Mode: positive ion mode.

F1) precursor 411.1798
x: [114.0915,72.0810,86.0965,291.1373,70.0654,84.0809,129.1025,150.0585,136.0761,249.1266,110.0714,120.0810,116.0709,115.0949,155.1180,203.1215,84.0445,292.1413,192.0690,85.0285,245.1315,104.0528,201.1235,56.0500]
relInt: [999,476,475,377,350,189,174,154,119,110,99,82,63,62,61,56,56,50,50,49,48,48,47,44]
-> Neutral losses: C6H10O5 to 249.1266. Low-mass fragments fit 155.1180 C8H15N2O+, 136.0761 C8H10NO+, 129.1025 C6H13N2O+, 120.0810 C8H10N+, 116.0709 C5H10NO2+, 114.0915 C6H12NO+, 110.0714 C5H8N3+, 86.0965 C5H12N+, 84.0809 C5H10N+, 84.0445 C4H6NO+, 72.0810 C4H10N+, 70.0654 C4H8N+. Possible markers: 86.0965 (leucine or isoleucine immonium), 84.0809 (lysine or pipecolate immonium), 70.0654 (proline immonium). Candidate ion formulas, none certain: C16H31N2O8S+ 0.14. RT = 134 s

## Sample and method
Organism or sample type: Bacteroides cellulosilyticus
MS platform: Q Exactive
Preparation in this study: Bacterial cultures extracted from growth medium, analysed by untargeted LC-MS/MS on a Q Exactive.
Sample: time: 0 h; strain: G001318345 | Bacteroides cellulosilyticus DSM 14838; treatment: no bile acids (control); material: bacterial culture
Project: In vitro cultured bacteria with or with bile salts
